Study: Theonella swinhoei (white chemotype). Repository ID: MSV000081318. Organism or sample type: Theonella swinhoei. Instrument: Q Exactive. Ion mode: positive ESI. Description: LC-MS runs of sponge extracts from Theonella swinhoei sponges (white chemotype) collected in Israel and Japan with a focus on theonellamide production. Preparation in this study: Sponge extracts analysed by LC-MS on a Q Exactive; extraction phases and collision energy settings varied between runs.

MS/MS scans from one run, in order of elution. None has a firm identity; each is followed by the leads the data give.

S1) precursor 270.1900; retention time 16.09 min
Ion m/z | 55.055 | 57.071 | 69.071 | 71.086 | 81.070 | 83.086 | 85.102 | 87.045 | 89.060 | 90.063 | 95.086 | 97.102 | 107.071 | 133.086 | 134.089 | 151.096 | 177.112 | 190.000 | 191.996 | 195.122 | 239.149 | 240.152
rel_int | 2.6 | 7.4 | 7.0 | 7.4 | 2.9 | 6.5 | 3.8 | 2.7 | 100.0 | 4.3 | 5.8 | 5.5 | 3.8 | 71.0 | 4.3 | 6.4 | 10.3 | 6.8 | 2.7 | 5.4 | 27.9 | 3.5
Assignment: [M+NH4]+ of C11H24O6; a weak lead is 2,5,8,11,14-Pentaoxahexadecan-16-ol, COCCOCCOCCOCCOCCO or something close to it. Estimated probability 0.61.
Possible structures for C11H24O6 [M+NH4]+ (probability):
- 0.41 2,5,8,11,14-Pentaoxahexadecan-16-ol, COCCOCCOCCOCCOCCO
- 0.59 something else
Peak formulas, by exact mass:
- 195.122 = C8H19O5+
- 177.112 = C8H17O4+
- 151.096 = C6H15O4+
- 133.086 = C6H13O3+
- 97.102 = C7H13+
- 95.086 = C7H11+
- 89.060 = C4H9O2+
- 83.086 = C6H11+
- 71.086 = C5H11+
- 69.071 = C5H9+
- 57.071 = C4H9+

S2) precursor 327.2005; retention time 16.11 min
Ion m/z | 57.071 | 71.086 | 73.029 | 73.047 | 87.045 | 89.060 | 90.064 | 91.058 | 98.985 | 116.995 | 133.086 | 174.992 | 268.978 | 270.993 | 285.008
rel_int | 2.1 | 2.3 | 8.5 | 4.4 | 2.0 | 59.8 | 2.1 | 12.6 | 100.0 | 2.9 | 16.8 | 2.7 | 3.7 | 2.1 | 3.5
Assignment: The ion is C14H31O8+. Some main peaks are unassigned, so the spectrum may be mixed.

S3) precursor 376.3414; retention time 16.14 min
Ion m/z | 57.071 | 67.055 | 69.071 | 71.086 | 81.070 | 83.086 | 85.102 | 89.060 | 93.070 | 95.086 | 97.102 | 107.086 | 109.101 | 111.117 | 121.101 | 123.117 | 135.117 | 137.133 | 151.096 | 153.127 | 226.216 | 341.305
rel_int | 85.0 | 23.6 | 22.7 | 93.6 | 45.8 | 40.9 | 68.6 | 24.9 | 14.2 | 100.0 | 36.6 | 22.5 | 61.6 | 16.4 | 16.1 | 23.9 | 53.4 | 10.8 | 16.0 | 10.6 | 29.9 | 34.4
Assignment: Probably MG 18:0, C21H42O4, as [M+NH4]+. Estimated probability 0.84.
Peak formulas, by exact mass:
- 153.127 = C10H17O+
- 151.096 = C6H15O4+
- 137.133 = C10H17+
- 135.117 = C10H15+
- 123.117 = C9H15+
- 121.101 = C9H13+
- 111.117 = C8H15+
- 109.101 = C8H13+
- 107.086 = C8H11+
- 97.102 = C7H13+
- 95.086 = C7H11+
- 93.070 = C7H9+
- 85.102 = C6H13+
- 83.086 = C6H11+
- 81.070 = C6H9+
- 71.086 = C5H11+
- 69.071 = C5H9+
- 67.055 = C5H7+
- 57.071 = C4H9+

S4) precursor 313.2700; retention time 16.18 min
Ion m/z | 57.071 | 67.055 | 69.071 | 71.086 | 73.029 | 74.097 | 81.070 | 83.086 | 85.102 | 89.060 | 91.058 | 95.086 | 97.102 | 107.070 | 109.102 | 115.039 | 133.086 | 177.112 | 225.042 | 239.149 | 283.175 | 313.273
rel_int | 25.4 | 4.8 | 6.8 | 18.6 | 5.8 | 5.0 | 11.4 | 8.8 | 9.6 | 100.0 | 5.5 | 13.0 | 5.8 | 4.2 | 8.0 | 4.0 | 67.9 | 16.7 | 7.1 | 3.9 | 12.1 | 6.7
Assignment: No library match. Formula: undetermined. Small ions: 109.102 C8H13+, 97.102 C7H13+, 95.086 C7H11+, 89.060 C4H9O2+, 85.102 C6H13+, 83.086 C6H11+, 81.070 C6H9+, 74.097 C4H12N+, 73.029 C3H5O2+, 71.086 C5H11+, 69.071 C5H9+.

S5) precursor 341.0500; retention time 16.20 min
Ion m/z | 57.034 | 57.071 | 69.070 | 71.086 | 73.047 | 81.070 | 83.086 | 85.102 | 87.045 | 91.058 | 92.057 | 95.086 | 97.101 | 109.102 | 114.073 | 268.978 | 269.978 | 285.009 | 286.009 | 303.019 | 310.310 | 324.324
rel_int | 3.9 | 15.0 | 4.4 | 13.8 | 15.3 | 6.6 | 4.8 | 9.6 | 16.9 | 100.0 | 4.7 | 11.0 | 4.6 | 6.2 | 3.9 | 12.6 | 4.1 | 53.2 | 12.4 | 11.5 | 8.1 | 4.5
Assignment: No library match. Formula: undetermined. Small ions: 109.102 C8H13+, 95.086 C7H11+, 87.045 C4H7O2+, 85.102 C6H13+, 81.070 C6H9+, 71.086 C5H11+.

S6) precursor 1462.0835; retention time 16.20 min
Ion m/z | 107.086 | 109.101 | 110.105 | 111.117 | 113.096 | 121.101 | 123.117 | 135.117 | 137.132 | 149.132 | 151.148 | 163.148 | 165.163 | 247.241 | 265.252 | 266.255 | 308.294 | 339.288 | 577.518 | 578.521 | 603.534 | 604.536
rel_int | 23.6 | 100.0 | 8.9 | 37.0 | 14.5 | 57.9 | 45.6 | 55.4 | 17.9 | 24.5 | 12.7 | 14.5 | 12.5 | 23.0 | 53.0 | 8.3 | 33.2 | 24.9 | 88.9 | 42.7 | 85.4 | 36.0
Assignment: Tentatively the lipid PC 31:0 (C39H78NO8P, [2M+Na]+). Another ion of the same compound would help confirm this. Estimated probability 0.66.
Peak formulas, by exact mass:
- 339.288 = C19H40NaO3+
- 308.294 = C18H39NNaO+
- 265.252 = C16H34NaO+
- 163.148 = C12H19+
- 151.148 = C11H19+
- 149.132 = C11H17+
- 137.132 = C10H17+
- 135.117 = C10H15+
- 123.117 = C9H15+
- 121.101 = C9H13+
- 113.096 = C7H13O+
- 111.117 = C8H15+
- 109.101 = C8H13+
- 107.086 = C8H11+

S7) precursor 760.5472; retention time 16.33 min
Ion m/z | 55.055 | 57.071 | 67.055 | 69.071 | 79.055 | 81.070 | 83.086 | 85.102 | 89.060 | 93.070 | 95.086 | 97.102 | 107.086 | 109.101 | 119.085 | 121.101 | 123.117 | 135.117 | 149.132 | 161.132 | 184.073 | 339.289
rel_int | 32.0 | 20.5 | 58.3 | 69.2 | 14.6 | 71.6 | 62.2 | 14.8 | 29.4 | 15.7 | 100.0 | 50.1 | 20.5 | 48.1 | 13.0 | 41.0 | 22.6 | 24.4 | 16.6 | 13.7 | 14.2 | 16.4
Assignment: Tentative composition C41H79NO9P+. Estimated probability 0.79.
Peak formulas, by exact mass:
- 184.073 = C9H12O4+•
- 149.132 = C11H17+
- 135.117 = C10H15+
- 123.117 = C9H15+
- 121.101 = C9H13+
- 119.085 = C9H11+
- 109.101 = C8H13+
- 107.086 = C8H11+
- 97.102 = C7H13+
- 95.086 = C7H11+
- 93.070 = C7H9+
- 85.102 = C6H13+
- 83.086 = C6H11+
- 81.070 = C6H9+
- 79.055 = C6H7+
- 69.071 = C5H9+
- 67.055 = C5H7+
- 57.071 = C4H9+
- 55.055 = C4H7+

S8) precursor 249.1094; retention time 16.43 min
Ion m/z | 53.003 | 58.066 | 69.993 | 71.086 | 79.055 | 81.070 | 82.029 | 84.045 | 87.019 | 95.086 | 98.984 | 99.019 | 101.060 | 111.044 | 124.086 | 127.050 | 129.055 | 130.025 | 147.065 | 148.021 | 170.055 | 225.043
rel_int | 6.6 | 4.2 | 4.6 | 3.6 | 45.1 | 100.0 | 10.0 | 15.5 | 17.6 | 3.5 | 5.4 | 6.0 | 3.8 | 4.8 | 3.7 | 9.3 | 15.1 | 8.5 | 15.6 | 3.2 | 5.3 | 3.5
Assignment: Tentative composition C12H18NaO4+. Estimated probability 0.69.
Possible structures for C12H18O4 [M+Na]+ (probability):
- 0.05 2,9-dioxabicyclo[8.2.2]tetradecane-3,8-dione, O=C1CCCCC(=O)OC2CCC(CC2)O1
- 0.05 6-hex-5-ynoxy-6-oxohexanoic acid, C#CCCCCOC(=O)CCCCC(=O)O
- 0.90 something else
Peak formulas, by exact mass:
- 147.065 = C6H11O4+
- 129.055 = C6H9O3+
- 111.044 = C6H7O2+
- 81.070 = C6H9+
- 79.055 = C6H7+
- 53.003 = C3HO+

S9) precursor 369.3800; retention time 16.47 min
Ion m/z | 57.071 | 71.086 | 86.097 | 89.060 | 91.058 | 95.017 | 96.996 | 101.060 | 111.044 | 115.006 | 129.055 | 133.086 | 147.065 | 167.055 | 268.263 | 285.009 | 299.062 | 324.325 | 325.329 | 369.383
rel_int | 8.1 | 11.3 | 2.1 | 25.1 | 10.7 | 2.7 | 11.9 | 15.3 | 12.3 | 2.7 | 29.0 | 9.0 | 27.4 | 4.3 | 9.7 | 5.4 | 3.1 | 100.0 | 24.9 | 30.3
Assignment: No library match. Formula: undetermined. Small ions: 129.055 C6H9O3+, 111.044 C6H7O2+, 101.060 C5H9O2+, 89.060 C4H9O2+, 71.086 C5H11+, 57.071 C4H9+.

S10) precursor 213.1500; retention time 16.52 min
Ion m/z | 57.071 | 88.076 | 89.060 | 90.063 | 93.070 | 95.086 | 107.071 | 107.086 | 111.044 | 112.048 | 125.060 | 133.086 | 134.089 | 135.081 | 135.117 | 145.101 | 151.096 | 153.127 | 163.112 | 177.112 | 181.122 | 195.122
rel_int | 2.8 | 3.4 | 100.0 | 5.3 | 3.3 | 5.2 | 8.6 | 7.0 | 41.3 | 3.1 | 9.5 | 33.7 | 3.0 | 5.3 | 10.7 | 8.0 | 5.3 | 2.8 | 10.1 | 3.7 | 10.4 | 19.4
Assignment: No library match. Formula: undetermined. Small ions: 125.060 C7H9O2+, 111.044 C6H7O2+, 107.086 C8H11+, 107.071 C4H11O3+, 95.086 C7H11+, 89.060 C4H9O2+.

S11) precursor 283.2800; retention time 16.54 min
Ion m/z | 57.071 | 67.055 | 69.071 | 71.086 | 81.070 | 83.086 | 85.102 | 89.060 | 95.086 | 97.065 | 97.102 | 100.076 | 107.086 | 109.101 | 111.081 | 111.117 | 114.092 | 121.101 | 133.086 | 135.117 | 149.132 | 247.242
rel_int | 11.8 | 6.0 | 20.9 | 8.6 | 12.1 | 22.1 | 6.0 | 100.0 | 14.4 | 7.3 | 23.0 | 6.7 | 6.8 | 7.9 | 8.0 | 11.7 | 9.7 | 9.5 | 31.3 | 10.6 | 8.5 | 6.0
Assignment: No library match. Formula: undetermined. Small ions: 83.086 C6H11+, 81.070 C6H9+, 71.086 C5H11+, 69.071 C5H9+, 67.055 C5H7+.

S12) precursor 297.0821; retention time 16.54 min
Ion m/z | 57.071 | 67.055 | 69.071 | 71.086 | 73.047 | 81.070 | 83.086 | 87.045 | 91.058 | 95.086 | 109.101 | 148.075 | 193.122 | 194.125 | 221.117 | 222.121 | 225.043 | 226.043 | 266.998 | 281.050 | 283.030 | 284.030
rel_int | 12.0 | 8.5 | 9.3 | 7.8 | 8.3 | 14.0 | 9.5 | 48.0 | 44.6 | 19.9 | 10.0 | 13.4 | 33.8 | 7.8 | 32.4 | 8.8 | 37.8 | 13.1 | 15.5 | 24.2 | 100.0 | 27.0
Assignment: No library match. Formula: undetermined. Small ions: 95.086 C7H11+, 87.045 C4H7O2+, 83.086 C6H11+, 81.070 C6H9+, 71.086 C5H11+, 69.071 C5H9+, 67.055 C5H7+.

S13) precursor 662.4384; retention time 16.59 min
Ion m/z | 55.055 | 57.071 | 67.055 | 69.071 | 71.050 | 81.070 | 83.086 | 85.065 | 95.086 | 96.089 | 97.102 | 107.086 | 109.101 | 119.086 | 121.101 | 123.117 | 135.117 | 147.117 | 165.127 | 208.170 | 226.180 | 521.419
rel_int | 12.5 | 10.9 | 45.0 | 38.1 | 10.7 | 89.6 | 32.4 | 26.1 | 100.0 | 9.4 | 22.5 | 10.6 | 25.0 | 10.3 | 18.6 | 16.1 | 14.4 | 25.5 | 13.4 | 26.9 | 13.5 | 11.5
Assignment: Ion C34H65NO9P+, likely [M+H]+ of C34H64NO9P; structure open. Estimated probability 0.71.
Peak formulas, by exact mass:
- 208.170 = C13H22NO+
- 165.127 = C11H17O+
- 147.117 = C11H15+
- 135.117 = C10H15+
- 123.117 = C9H15+
- 121.101 = C9H13+
- 119.086 = C9H11+
- 109.101 = C8H13+
- 107.086 = C8H11+
- 97.102 = C7H13+
- 95.086 = C7H11+
- 85.065 = C5H9O+
- 83.086 = C6H11+
- 81.070 = C6H9+
- 71.050 = C4H7O+
- 69.071 = C5H9+
- 67.055 = C5H7+
- 57.071 = C4H9+
- 55.055 = C4H7+

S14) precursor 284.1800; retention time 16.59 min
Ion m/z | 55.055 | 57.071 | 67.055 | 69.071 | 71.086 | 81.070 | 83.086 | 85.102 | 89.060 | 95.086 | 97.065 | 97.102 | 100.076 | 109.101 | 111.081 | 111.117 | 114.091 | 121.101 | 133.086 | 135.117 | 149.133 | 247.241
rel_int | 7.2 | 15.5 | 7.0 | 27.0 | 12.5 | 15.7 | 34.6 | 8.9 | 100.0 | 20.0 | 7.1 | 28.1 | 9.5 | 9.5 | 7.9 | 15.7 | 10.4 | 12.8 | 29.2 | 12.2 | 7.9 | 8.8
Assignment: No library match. Formula: undetermined. Small ions: 149.133 C11H17+, 133.086 C6H13O3+, 121.101 C9H13+, 114.091 C6H12NO+, 111.117 C8H15+, 111.081 C7H11O+, 109.101 C8H13+, 100.076 C5H10NO+, 97.102 C7H13+, 97.065 C6H9O+, 95.086 C7H11+, 85.102 C6H13+, 83.086 C6H11+, 81.070 C6H9+, 71.086 C5H11+, 69.071 C5H9+, 67.055 C5H7+.

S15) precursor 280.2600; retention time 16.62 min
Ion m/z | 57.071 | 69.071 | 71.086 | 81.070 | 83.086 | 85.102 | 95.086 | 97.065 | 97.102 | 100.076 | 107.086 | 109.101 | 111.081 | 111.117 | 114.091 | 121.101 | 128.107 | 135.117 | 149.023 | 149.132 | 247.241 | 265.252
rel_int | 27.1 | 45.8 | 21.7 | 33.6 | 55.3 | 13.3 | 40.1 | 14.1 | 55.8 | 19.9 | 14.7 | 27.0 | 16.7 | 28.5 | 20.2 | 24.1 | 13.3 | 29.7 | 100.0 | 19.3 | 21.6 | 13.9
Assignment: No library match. Formula: undetermined. Small ions: 85.102 C6H13+, 71.086 C5H11+, 69.071 C5H9+, 57.071 C4H9+.

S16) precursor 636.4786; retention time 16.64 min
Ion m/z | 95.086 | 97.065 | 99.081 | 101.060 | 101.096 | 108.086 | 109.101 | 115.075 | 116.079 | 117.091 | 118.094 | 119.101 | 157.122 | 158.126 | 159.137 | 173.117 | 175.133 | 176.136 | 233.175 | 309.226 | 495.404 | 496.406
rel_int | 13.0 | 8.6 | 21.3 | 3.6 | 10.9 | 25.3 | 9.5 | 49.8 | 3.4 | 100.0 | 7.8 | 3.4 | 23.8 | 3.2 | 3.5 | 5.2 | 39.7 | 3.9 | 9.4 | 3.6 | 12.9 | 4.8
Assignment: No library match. Formula: undetermined. Small ions: 117.091 C6H13O2+, 115.075 C6H11O2+, 109.101 C8H13+, 101.096 C6H13O+, 99.081 C6H11O+, 97.065 C6H9O+, 95.086 C7H11+.

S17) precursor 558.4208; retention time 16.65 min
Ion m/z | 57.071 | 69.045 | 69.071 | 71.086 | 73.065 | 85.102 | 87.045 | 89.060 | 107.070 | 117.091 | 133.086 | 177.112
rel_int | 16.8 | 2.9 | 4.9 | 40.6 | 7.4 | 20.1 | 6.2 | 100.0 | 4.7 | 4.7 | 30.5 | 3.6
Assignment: Tentatively CCCCCCCCCOCCOCCOCCOCCOCCOCCOCCOCCOCCO (C27H56O10, [M+NH4]+). Estimated probability 0.55.
Possible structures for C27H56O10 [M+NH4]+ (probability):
- 0.55 CCCCCCCCCOCCOCCOCCOCCOCCOCCOCCOCCOCCO
- 0.45 something else
Peak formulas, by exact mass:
- 133.086 = C6H13O3+
- 117.091 = C6H13O2+
- 107.070 = C4H11O3+
- 89.060 = C4H9O2+
- 87.045 = C4H7O2+
- 85.102 = C6H13+
- 73.065 = C4H9O+
- 71.086 = C5H11+
- 69.071 = C5H9+
- 57.071 = C4H9+

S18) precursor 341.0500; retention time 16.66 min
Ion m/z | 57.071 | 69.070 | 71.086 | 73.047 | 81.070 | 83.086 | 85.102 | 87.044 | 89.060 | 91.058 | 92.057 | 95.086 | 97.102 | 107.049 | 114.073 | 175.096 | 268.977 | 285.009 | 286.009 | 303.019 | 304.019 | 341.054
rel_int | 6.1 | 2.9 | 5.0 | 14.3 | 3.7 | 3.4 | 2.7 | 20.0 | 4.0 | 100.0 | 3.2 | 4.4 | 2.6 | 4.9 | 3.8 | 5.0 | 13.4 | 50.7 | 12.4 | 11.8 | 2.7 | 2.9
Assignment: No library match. Formula: undetermined. Small ions: 87.044 C4H7O2+, 71.086 C5H11+, 57.071 C4H9+.

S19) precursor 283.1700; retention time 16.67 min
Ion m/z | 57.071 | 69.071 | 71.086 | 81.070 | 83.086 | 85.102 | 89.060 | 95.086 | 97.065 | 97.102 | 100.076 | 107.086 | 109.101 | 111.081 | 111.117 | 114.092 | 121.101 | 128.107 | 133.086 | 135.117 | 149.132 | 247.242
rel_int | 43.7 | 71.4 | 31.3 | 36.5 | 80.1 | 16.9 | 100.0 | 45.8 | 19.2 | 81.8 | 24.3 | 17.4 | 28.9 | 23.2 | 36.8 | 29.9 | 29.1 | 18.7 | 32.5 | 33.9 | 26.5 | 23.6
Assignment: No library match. Formula: undetermined. Small ions: 121.101 C9H13+, 111.117 C8H15+, 111.081 C7H11O+, 109.101 C8H13+, 107.086 C8H11+, 97.102 C7H13+, 97.065 C6H9O+, 95.086 C7H11+, 89.060 C4H9O2+, 85.102 C6H13+, 83.086 C6H11+, 81.070 C6H9+, 71.086 C5H11+, 69.071 C5H9+, 57.071 C4H9+.

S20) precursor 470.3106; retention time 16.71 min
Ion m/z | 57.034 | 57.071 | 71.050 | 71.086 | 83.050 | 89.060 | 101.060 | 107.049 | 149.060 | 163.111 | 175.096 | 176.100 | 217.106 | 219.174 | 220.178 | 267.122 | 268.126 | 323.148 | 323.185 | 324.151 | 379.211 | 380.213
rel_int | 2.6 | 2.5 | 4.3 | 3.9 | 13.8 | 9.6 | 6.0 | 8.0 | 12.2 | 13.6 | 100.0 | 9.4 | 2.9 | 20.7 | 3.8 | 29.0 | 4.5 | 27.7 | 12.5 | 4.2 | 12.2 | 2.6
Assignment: Ion C25H44NO7+, likely [M+NH4]+ of C25H40O7; structure open. Estimated probability 0.82.
Possible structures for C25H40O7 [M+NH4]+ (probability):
- 0.20 CCC(=O)OCC(CO)(CO)COC(=O)CCc1cc(C(C)(C)C)c(O)c(C(C)(C)C)c1 (in silico)
- 0.80 something else
Peak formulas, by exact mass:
- 175.096 = C8H15O4+
- 163.111 = C11H15O+
- 149.060 = C9H9O2+
- 107.049 = C7H7O+
- 101.060 = C5H9O2+
- 83.050 = C5H7O+
- 71.050 = C4H7O+

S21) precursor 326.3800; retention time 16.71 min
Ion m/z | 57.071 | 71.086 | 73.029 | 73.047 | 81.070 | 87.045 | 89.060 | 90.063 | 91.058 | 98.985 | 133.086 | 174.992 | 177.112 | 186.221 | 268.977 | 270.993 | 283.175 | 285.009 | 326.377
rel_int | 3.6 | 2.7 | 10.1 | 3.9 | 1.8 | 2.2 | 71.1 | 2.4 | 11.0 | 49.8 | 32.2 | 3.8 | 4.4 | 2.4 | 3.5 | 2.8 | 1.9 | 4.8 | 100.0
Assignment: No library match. Formula: undetermined. Small ions: 89.060 C4H9O2+, 73.029 C3H5O2+.

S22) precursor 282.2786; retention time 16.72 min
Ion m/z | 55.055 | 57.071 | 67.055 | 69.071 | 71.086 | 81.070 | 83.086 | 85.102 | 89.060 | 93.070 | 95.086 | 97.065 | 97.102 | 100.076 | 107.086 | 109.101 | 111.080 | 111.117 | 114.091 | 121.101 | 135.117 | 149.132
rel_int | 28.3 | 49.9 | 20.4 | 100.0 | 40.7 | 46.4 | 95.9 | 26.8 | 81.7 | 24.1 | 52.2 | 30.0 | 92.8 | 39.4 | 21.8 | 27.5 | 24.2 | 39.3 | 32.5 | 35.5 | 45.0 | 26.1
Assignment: The ion is C18H36NO+. Estimated probability 1.00.
Peak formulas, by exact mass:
- 149.132 = C11H17+
- 135.117 = C10H15+
- 121.101 = C9H13+
- 114.091 = C6H12NO+
- 111.117 = C8H15+
- 111.080 = C7H11O+
- 109.101 = C8H13+
- 107.086 = C8H11+
- 100.076 = C5H10NO+
- 97.102 = C7H13+
- 97.065 = C6H9O+
- 95.086 = C7H11+
- 93.070 = C7H9+
- 85.102 = C6H13+
- 83.086 = C6H11+
- 81.070 = C6H9+
- 71.086 = C5H11+
- 69.071 = C5H9+
- 67.055 = C5H7+
- 57.071 = C4H9+
- 55.055 = C4H7+
